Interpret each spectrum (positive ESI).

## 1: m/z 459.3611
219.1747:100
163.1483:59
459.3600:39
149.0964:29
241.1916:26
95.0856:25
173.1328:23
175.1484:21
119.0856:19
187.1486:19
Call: Tentative formulas, best first: C33H47O+, score 0.60; C25H51N2O3S+, score 0.18. Assuming C33H47O+: peaks explained: 219.1747 C15H23O+, 187.1486 C14H19+, 175.1484 C13H19+, 173.1328 C13H17+, 163.1483 C12H19+, 149.0964 C10H13O+, 119.0856 C9H11+, 95.0856 C7H11+. Observed at 4.2 min.

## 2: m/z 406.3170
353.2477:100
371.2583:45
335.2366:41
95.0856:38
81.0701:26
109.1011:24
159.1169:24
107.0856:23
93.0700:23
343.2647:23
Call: By mass alone: 159.1169 C12H15+, 109.1011 C8H13+, 107.0856 C8H11+, 95.0856 C7H11+, 93.0700 C7H9+, 81.0701 C6H9+. Observed at 4.3 min.

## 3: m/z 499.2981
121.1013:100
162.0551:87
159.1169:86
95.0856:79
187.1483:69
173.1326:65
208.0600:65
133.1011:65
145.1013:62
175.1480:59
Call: By mass alone: 173.1326 C13H17+, 159.1169 C12H15+, 145.1013 C11H13+, 95.0856 C7H11+. Observed at 4.3 min.

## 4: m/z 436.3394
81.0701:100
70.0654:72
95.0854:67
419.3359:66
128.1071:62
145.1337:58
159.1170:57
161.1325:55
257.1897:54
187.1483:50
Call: The ion is C26H46NO4+. A better scan would help confirm this. Observed at 4.4 min.
Assigned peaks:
187.1483 = C14H19+
161.1325 = C12H17+
159.1170 = C12H15+
95.0854 = C7H11+
81.0701 = C6H9+

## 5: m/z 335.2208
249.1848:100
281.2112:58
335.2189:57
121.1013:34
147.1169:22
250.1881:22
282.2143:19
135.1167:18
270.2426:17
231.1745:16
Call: C18H32NaO4+; most likely C18H32O4 as [M+Na]+. No structure assigned. Observed at 4.5 min.
Assigned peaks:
335.2189 = C18H32NaO4+ (precursor)
281.2112 = C17H29O3+ (CH3NaO lost)
249.1848 = C16H25O2+ (C2H7NaO2 lost)
231.1745 = C16H23O+
147.1169 = C11H15+
135.1167 = C10H15+

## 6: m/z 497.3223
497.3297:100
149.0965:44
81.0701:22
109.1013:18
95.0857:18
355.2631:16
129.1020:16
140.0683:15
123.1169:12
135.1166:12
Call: Tentative formulas, best first: C26H45N2O7+, score 0.74. Assuming C26H45N2O7+: peaks explained: 355.2631 C24H35O2+, 149.0965 C10H13O+, 135.1166 C10H15+, 129.1020 C6H13N2O+, 123.1169 C9H15+, 109.1013 C8H13+, 95.0857 C7H11+, 81.0701 C6H9+. Observed at 4.5 min.

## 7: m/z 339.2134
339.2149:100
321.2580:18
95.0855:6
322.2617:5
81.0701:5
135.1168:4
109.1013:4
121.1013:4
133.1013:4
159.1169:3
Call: C17H32NaO5+; most likely C17H32O5 as [M+Na]+. No structure assigned. Another ion of the same compound would help confirm this. Observed at 4.5 min.
Assigned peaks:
339.2149 = C17H32NaO5+ (precursor)
159.1169 = C12H15+
135.1168 = C10H15+
109.1013 = C8H13+
95.0855 = C7H11+
81.0701 = C6H9+

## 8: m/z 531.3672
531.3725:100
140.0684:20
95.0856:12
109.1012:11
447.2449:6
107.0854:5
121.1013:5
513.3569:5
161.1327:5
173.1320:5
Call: Losses from the precursor: H2O to 513.3569. By mass alone: 173.1320 C13H17+, 161.1327 C12H17+, 109.1012 C8H13+, 107.0854 C8H11+, 95.0856 C7H11+. Observed at 4.6 min.

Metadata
Source: Mus musculus
Instrument: Q Exactive
Preparation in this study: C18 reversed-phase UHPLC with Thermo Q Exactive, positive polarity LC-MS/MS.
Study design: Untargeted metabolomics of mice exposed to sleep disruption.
Strain: C57BL/6N
Treatment: sleep disruption (group not specified)
Method: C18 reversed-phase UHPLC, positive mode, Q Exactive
Dataset: ONR MouseStudy
Accession: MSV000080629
